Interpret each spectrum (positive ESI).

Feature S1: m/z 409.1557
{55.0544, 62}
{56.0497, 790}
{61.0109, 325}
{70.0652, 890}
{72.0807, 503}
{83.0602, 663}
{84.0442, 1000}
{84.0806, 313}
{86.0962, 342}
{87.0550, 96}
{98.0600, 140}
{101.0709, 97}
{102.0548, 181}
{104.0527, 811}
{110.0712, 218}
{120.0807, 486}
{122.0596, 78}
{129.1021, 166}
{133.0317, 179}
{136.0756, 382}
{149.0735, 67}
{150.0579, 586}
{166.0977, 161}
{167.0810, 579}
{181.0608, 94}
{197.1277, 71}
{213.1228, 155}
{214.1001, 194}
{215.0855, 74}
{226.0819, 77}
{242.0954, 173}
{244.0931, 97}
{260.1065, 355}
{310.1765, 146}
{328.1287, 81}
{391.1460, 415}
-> [M+H]+ of C15H28N4O5S2; a weak lead is Gln-Met-Met, CSCCC(NC(=O)C(CCSC)NC(=O)C(N)CCC(N)=O)C(=O)O or something close to it. RT = 1.3 min.
Annotated peaks: 391.1460 = C15H27N4O4S2+ loss of H2O; 310.1765 = C15H24N3O4+ loss of H5NOS2; 260.1065 = C10H18N3O3S+; 242.0954 = C10H16N3O2S+; 226.0819 = C9H12N3O4+; 214.1001 = C9H16N3OS+; 213.1228 = C10H17N2O3+; 197.1277 = C10H17N2O2+; 181.0608 = C8H9N2O3+; 167.0810 = C8H11N2O2+; 166.0977 = C8H12N3O+; 150.0579 = C5H12NO2S+; 149.0735 = C5H13N2OS+; 136.0756 = C8H10NO+; 133.0317 = C5H9O2S+; 129.1021 = C6H13N2O+; 122.0596 = C7H8NO+; 120.0807 = C8H10N+; 110.0712 = C5H8N3+; 104.0527 = C4H10NS+; 102.0548 = C4H8NO2+; 101.0709 = C4H9N2O+; 98.0600 = C5H8NO+; 87.0550 = C3H7N2O+; 86.0962 = C5H12N+; 84.0806 = C5H10N+; 84.0442 = C4H6NO+; 83.0602 = C4H7N2+; 72.0807 = C4H10N+; 70.0652 = C4H8N+; 61.0109 = C2H5S+; 56.0497 = C3H6N+; 55.0544 = C4H7+
Ranked candidates for C15H28N4O5S2 [M+H]+: 70% Gln-Met-Met, CSCCC(NC(=O)C(CCSC)NC(=O)C(N)CCC(N)=O)C(=O)O; 6% Met-Gln-Met, CSCCC(N)C(=O)NC(CCC(N)=O)C(=O)NC(CCSC)C(=O)O; 24% other

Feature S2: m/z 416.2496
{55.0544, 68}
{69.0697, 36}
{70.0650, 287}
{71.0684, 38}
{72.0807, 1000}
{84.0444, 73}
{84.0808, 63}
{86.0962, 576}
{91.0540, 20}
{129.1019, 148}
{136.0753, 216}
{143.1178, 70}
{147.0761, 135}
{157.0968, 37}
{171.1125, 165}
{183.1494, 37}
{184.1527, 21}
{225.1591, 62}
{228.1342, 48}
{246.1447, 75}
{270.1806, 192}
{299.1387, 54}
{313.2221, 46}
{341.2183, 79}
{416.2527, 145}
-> [M+H]+ of C18H33N5O6; a weak lead is CCC(C)C(N)C(=O)NCC(=O)NC(C(=O)NC(C)C(=O)NCC(=O)O)C(C)C or something close to it. RT = 1.5 min.
Annotated peaks: 416.2527 = C18H34N5O6+ precursor; 341.2183 = C16H29N4O4+ loss of C2H5NO2; 313.2221 = C15H29N4O3+; 270.1806 = C13H24N3O3+; 246.1447 = C10H20N3O4+; 228.1342 = C10H18N3O3+; 225.1591 = C12H21N2O2+; 171.1125 = C8H15N2O2+; 147.0761 = C5H11N2O3+; 143.1178 = C7H15N2O+; 136.0753 = C8H10NO+; 129.1019 = C6H13N2O+; 86.0962 = C5H12N+; 84.0808 = C5H10N+; 84.0444 = C4H6NO+; 72.0807 = C4H10N+; 70.0650 = C4H8N+; 55.0544 = C4H7+
Ranked candidates for C18H33N5O6 [M+H]+: 52% CCC(C)C(N)C(=O)NCC(=O)NC(C(=O)NC(C)C(=O)NCC(=O)O)C(C)C; 48% other

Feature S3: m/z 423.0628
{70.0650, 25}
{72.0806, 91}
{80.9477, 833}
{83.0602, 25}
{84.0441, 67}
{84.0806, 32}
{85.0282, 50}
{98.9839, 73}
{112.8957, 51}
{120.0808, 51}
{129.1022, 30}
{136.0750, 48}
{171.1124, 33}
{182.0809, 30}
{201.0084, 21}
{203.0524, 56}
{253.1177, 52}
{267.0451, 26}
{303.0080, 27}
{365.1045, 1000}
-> Fragments with one fitting formula: 120.0808 C8H10N+, 85.0282 C4H5O2+, 84.0441 C4H6NO+, 72.0806 C4H10N+. Formula: undetermined. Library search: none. RT = 0.4 min

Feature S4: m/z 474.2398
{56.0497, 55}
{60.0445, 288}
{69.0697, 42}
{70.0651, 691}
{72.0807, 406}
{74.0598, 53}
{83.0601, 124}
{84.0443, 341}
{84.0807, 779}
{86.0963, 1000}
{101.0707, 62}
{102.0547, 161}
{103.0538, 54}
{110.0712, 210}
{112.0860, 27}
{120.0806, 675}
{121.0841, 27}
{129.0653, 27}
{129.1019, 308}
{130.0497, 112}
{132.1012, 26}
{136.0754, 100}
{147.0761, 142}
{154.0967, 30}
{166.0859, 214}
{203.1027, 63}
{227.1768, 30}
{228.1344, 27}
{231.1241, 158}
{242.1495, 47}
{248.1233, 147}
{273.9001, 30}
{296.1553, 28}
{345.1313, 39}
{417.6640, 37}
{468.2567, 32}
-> Fragments with one fitting formula: 147.0761 C5H11N2O3+, 136.0754 C8H10NO+, 130.0497 C5H8NO3+, 129.1019 C6H13N2O+, 120.0806 C8H10N+, 110.0712 C5H8N3+, 103.0538 C8H7+, 102.0547 C4H8NO2+, 101.0707 C4H9N2O+, 86.0963 C5H12N+, 84.0807 C5H10N+, 84.0443 C4H6NO+, 83.0601 C4H7N2+, 74.0598 C3H8NO+, 72.0807 C4H10N+, 70.0651 C4H8N+, 60.0445 C2H6NO+, 56.0497 C3H6N+. Formula: undetermined. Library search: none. RT = 1.9 min

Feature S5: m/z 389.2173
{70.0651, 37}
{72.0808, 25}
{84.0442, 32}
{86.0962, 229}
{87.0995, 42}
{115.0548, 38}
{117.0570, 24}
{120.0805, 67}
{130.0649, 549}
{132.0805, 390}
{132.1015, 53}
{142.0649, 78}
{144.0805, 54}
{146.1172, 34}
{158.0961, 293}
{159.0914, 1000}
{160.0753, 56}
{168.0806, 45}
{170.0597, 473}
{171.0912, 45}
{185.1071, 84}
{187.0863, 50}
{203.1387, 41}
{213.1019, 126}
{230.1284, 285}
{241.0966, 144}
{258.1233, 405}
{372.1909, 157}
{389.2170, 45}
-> [M+H]+ of C20H28N4O4; a weak lead is CC(C)CC(NC(=O)C(C)NC(=O)C(N)Cc1c[nH]c2ccccc12)C(=O)O or something close to it. RT = 2.4 min.
Annotated peaks: 389.2170 = C20H29N4O4+ precursor; 372.1909 = C20H26N3O4+ loss of NH3; 258.1233 = C14H16N3O2+; 241.0966 = C14H13N2O2+; 230.1284 = C13H16N3O+; 213.1019 = C13H13N2O+; 203.1387 = C9H19N2O3+; 187.0863 = C11H11N2O+; 185.1071 = C12H13N2+; 171.0912 = C11H11N2+; 170.0597 = C11H8NO+; 168.0806 = C12H10N+; 160.0753 = C10H10NO+; 159.0914 = C10H11N2+; 158.0961 = C11H12N+; 144.0805 = C10H10N+; 142.0649 = C10H8N+; 132.1015 = C6H14NO2+; 132.0805 = C9H10N+; 130.0649 = C9H8N+; 120.0805 = C8H10N+; 86.0962 = C5H12N+
Ranked candidates for C20H28N4O4 [M+H]+: 15% CC(C)CC(NC(=O)C(C)NC(=O)C(N)Cc1c[nH]c2ccccc12)C(=O)O; 8% CCC(C)C(NC(=O)C(C)NC(=O)C(N)Cc1c[nH]c2ccccc12)C(=O)O; 77% other

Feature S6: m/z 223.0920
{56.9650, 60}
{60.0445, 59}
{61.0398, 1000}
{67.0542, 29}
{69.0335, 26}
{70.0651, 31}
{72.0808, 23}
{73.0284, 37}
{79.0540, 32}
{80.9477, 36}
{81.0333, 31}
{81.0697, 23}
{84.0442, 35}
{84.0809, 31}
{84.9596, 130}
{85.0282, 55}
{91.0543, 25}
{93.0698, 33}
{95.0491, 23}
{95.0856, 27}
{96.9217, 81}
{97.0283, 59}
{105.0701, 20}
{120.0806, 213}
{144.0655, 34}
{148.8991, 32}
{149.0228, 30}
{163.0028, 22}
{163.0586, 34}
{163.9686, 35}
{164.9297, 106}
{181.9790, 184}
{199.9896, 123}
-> Ion formula probably C7H15N2O6+. The call may need more than this one scan. RT = 0.4 min.
Annotated peaks: 97.0283 = C5H5O2+; 85.0282 = C4H5O2+; 60.0445 = C2H6NO+
Ranked candidates for C7H14N2O6 [M+H]+: 36% NC(=O)NC1OC(CO)C(O)C(O)C1O; 3% NC(=O)NC1OC(C(O)CO)C(O)C1O (in silico); 61% other

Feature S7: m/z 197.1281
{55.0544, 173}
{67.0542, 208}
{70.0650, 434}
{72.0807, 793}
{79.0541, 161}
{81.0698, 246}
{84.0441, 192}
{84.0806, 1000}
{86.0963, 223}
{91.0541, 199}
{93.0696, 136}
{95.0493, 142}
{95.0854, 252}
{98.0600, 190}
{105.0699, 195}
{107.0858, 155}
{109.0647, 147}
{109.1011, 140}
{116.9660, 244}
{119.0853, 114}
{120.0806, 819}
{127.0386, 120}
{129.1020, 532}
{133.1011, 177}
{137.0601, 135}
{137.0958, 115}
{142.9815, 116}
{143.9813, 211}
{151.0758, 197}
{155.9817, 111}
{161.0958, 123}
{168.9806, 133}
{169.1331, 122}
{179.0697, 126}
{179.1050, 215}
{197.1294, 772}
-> Ion formula probably C10H17N2O2+. RT = 1.5 min.
Annotated peaks: 197.1294 = C10H17N2O2+ precursor; 169.1331 = C9H17N2O+ loss of CO; 151.0758 = C9H11O2+ loss of CH6N2; 137.0958 = C9H13O+ loss of CH4N2O; 137.0601 = C8H9O2+ loss of C2H8N2; 129.1020 = C6H13N2O+ loss of C4H4O; 120.0806 = C8H10N+ loss of C2H7NO2; 119.0853 = C9H11+ loss of CH6N2O2; 109.1011 = C8H13+ loss of C2H4N2O2; 109.0647 = C7H9O+ loss of C3H8N2O; 107.0858 = C8H11+ loss of C2H6N2O2; 105.0699 = C8H9+ loss of C2H8N2O2; 98.0600 = C5H8NO+ loss of C5H9NO; 95.0854 = C7H11+; 95.0493 = C6H7O+; 93.0696 = C7H9+; 91.0541 = C7H7+; 86.0963 = C5H12N+; 84.0806 = C5H10N+; 84.0441 = C4H6NO+; 81.0698 = C6H9+; 79.0541 = C6H7+; 72.0807 = C4H10N+; 70.0650 = C4H8N+; 67.0542 = C5H7+; 55.0544 = C4H7+

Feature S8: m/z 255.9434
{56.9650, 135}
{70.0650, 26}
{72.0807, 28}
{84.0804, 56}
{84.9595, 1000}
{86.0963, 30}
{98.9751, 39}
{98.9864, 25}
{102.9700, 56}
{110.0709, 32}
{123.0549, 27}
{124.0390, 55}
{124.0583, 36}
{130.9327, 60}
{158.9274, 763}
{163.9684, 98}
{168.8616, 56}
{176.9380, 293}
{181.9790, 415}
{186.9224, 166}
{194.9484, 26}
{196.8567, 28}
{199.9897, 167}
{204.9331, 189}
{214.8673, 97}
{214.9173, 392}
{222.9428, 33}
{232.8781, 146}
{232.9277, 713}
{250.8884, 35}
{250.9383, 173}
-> Reads as inorganic or metal-containing ion. RT = 0.3 min

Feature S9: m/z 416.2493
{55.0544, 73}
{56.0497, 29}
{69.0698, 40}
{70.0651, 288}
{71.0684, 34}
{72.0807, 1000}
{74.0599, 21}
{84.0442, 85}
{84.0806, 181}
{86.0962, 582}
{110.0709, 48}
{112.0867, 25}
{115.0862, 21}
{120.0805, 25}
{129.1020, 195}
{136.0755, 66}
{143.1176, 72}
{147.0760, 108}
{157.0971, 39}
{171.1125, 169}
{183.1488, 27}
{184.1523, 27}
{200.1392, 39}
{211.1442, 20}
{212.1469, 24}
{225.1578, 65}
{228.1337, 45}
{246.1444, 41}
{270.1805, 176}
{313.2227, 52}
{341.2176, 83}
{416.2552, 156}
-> [M+H]+ of C18H33N5O6; a weak lead is CCC(C)C(N)C(=O)NCC(=O)NC(C(=O)NC(C)C(=O)NCC(=O)O)C(C)C or something close to it. RT = 2.0 min.
Annotated peaks: 341.2176 = C16H29N4O4+ loss of C2H5NO2; 313.2227 = C15H29N4O3+; 270.1805 = C13H24N3O3+; 246.1444 = C10H20N3O4+; 228.1337 = C10H18N3O3+; 171.1125 = C8H15N2O2+; 147.0760 = C5H11N2O3+; 143.1176 = C7H15N2O+; 136.0755 = C8H10NO+; 129.1020 = C6H13N2O+; 110.0709 = C5H8N3+; 86.0962 = C5H12N+; 84.0806 = C5H10N+; 84.0442 = C4H6NO+; 72.0807 = C4H10N+; 70.0651 = C4H8N+; 69.0698 = C5H9+; 55.0544 = C4H7+
Ranked candidates for C18H33N5O6 [M+H]+: 52% CCC(C)C(N)C(=O)NCC(=O)NC(C(=O)NC(C)C(=O)NCC(=O)O)C(C)C; 48% other

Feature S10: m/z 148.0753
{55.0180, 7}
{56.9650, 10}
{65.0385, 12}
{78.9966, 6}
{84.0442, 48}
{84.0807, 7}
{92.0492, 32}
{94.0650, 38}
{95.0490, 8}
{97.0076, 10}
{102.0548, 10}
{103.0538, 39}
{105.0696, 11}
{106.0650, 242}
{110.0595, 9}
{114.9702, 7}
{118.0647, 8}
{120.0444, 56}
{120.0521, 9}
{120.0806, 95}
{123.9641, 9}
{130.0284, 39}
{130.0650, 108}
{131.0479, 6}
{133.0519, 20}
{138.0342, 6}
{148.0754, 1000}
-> [M+H]+ of C9H9NO; a weak lead is O=C1CCc2ccccc2N1 or something close to it. RT = 1.4 min.
Annotated peaks: 148.0754 = C9H10NO+ precursor; 130.0650 = C9H8N+ loss of H2O; 120.0806 = C8H10N+ loss of CO; 120.0444 = C7H6NO+ loss of C2H4; 106.0650 = C7H8N+ loss of C2H2O; 105.0696 = C8H9+ loss of HNCO; 103.0538 = C8H7+ loss of CH3NO; 94.0650 = C6H8N+ loss of C3H2O; 92.0492 = C6H6N+ loss of C3H4O; 84.0442 = C4H6NO+ loss of C5H4; 65.0385 = C5H5+ loss of C4H5NO
Ranked candidates for C9H9NO [M+H]+: 43% O=C1CCc2ccccc2N1; 57% other

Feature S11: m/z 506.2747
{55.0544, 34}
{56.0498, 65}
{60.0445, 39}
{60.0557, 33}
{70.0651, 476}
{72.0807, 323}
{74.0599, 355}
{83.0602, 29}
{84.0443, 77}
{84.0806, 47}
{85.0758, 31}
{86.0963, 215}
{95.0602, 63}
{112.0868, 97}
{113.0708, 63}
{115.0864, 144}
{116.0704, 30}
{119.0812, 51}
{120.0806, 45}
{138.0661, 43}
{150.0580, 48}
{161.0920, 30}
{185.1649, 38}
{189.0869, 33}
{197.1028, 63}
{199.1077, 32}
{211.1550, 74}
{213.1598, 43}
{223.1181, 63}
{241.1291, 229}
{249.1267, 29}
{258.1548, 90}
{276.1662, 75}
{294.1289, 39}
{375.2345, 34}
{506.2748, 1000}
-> Fragments with one fitting formula: 161.0920 C6H13N2O3+, 138.0661 C6H8N3O+, 120.0806 C8H10N+, 119.0812 C4H11N2O2+, 116.0704 C5H10NO2+, 115.0864 C5H11N2O+, 113.0708 C5H9N2O+, 112.0868 C5H10N3+, 95.0602 C5H7N2+, 86.0963 C5H12N+, 85.0758 C4H9N2+, 84.0806 C5H10N+, 84.0443 C4H6NO+, 83.0602 C4H7N2+, 74.0599 C3H8NO+, 72.0807 C4H10N+, 70.0651 C4H8N+, 60.0445 C2H6NO+, 56.0498 C3H6N+, 55.0544 C4H7+. Candidate ion formulas, none certain: C28H36N5O4+ (97% of fragment height). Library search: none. RT = 0.8 min

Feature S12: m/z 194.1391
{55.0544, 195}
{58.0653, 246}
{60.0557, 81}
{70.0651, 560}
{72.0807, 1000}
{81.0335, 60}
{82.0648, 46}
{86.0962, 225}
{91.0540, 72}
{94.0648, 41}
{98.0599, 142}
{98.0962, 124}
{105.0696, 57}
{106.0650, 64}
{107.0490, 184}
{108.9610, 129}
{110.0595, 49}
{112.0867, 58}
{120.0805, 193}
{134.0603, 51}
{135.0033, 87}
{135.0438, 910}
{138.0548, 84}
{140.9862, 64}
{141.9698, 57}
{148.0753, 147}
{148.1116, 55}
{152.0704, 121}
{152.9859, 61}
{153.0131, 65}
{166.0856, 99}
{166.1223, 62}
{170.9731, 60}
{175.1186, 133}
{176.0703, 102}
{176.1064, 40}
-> Fragments with one fitting formula: 166.1223 C10H16NO+, 148.1116 C10H14N+, 120.0805 C8H10N+, 112.0867 C5H10N3+, 86.0962 C5H12N+, 72.0807 C4H10N+, 58.0653 C3H8N+. Formula: undetermined. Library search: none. RT = 1.4 min

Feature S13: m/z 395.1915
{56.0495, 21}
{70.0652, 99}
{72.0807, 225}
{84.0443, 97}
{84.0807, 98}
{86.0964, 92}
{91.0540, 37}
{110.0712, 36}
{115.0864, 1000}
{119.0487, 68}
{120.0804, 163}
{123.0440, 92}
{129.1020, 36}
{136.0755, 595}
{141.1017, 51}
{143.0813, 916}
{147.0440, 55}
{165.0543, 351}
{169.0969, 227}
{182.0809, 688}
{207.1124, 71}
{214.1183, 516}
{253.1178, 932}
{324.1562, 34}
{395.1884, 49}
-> [M+H]+ of C18H26N4O6; a weak lead is CC(N)C(=O)NC(C)C(=O)NC(C)C(=O)NC(Cc1ccc(O)cc1)C(=O)O or something close to it. RT = 0.7 min.
Annotated peaks: 395.1884 = C18H27N4O6+ precursor; 253.1178 = C12H17N2O4+; 214.1183 = C9H16N3O3+; 207.1124 = C11H15N2O2+; 182.0809 = C9H12NO3+; 169.0969 = C8H13N2O2+; 165.0543 = C9H9O3+; 147.0440 = C9H7O2+; 143.0813 = C6H11N2O2+; 141.1017 = C7H13N2O+; 136.0755 = C8H10NO+; 123.0440 = C7H7O2+; 120.0804 = C8H10N+; 119.0487 = C8H7O+; 115.0864 = C5H11N2O+; 86.0964 = C5H12N+; 84.0807 = C5H10N+; 84.0443 = C4H6NO+; 72.0807 = C4H10N+; 70.0652 = C4H8N+
Ranked candidates for C18H26N4O6 [M+H]+: 68% CC(N)C(=O)NC(C)C(=O)NC(C)C(=O)NC(Cc1ccc(O)cc1)C(=O)O; 32% other

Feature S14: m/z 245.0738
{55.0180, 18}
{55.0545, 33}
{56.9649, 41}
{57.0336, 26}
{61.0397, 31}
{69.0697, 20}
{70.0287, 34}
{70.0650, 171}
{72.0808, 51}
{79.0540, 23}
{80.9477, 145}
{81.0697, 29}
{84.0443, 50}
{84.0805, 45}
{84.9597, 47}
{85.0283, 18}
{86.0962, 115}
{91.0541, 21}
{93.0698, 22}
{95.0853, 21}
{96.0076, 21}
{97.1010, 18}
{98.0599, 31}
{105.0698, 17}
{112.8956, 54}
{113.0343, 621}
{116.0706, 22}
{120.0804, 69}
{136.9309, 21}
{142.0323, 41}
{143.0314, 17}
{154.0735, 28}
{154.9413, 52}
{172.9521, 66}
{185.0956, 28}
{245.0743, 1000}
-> Ion C7H14N2NaO6+, likely [M+Na]+ of C7H14N2O6; structure open. This ion alone may not settle the call. RT = 0.4 min.
Annotated peaks: 245.0743 = C7H14N2NaO6+ precursor; 113.0343 = C4H5N2O2+; 98.0599 = C5H8NO+; 86.0962 = C5H12N+; 84.0805 = C5H10N+; 84.0443 = C4H6NO+; 81.0697 = C6H9+; 72.0808 = C4H10N+; 70.0650 = C4H8N+; 70.0287 = C3H4NO+; 57.0336 = C3H5O+; 55.0545 = C4H7+

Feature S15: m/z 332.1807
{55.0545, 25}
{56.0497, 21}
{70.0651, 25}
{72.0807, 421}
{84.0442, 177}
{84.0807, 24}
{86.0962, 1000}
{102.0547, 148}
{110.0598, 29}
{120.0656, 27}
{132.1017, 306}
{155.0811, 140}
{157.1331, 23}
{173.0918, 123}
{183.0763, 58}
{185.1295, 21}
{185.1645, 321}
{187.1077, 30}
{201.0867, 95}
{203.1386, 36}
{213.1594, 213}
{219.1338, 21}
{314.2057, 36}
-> [M+H]+ of C14H25N3O6; a weak lead is Ala-Glu-Ile, CCC(C)C(NC(=O)C(CCC(=O)O)NC(=O)C(C)N)C(=O)O or something close to it. RT = 1.4 min.
Annotated peaks: 213.1594 = C11H21N2O2+; 201.0867 = C8H13N2O4+; 185.1645 = C10H21N2O+; 183.0763 = C8H11N2O3+; 173.0918 = C7H13N2O3+; 155.0811 = C7H11N2O2+; 132.1017 = C6H14NO2+; 102.0547 = C4H8NO2+; 86.0962 = C5H12N+; 84.0442 = C4H6NO+; 72.0807 = C4H10N+
Ranked candidates for C14H25N3O6 [M+H]+: 6% Glu-Ala-Ile, CCC(C)C(NC(=O)C(C)NC(=O)C(N)CCC(=O)O)C(=O)O; 5% Ala-Glu-Ile, CCC(C)C(NC(=O)C(CCC(=O)O)NC(=O)C(C)N)C(=O)O; 89% other

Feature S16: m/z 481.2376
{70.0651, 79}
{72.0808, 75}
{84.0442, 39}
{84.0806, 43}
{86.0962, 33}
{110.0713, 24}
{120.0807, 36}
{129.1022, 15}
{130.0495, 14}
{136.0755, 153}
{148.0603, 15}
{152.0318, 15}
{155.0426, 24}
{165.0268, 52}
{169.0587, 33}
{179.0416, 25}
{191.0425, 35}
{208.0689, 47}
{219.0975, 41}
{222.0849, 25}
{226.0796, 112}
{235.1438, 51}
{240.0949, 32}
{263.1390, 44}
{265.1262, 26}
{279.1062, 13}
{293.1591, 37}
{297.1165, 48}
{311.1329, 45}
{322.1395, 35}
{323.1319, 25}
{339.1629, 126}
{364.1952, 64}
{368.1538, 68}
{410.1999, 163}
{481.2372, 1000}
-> Ion C19H34N6NaO7+, likely [M+Na]+ of C19H34N6O7; structure open. RT = 0.6 min.
Annotated peaks: 481.2372 = C19H34N6NaO7+ precursor; 410.1999 = C16H29N5NaO6+ loss of C3H5NO; 368.1538 = C13H23N5NaO6+; 364.1952 = C15H27N5NaO4+; 339.1629 = C13H24N4NaO5+; 323.1319 = C12H20N4NaO5+; 322.1395 = C15H20N3O5+; 311.1329 = C11H20N4NaO5+; 297.1165 = C10H18N4NaO5+; 293.1591 = C13H25O7+; 279.1062 = C10H16N4NaO4+; 265.1262 = C10H18N4NaO3+; 263.1390 = C14H19N2O3+; 240.0949 = C8H15N3NaO4+; 235.1438 = C13H19N2O2+; 226.0796 = C7H13N3NaO4+; 222.0849 = C8H13N3NaO3+; 208.0689 = C7H11N3NaO3+; 191.0425 = C7H8N2NaO3+; 169.0587 = C5H10N2NaO3+; 165.0268 = C5H6N2NaO3+; 155.0426 = C4H8N2NaO3+; 152.0318 = C5H7NNaO3+; 148.0603 = C5H10NO4+; 136.0755 = C8H10NO+; 130.0495 = C5H8NO3+; 129.1022 = C6H13N2O+; 120.0807 = C8H10N+; 110.0713 = C5H8N3+; 86.0962 = C5H12N+; 84.0806 = C5H10N+; 84.0442 = C4H6NO+; 72.0808 = C4H10N+; 70.0651 = C4H8N+

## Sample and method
Sample origin: Mus musculus
MS platform: Q Exactive
Sample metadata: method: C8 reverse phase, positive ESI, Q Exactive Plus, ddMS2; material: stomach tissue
Project: Mice GIMap Stomach Positive
MassIVE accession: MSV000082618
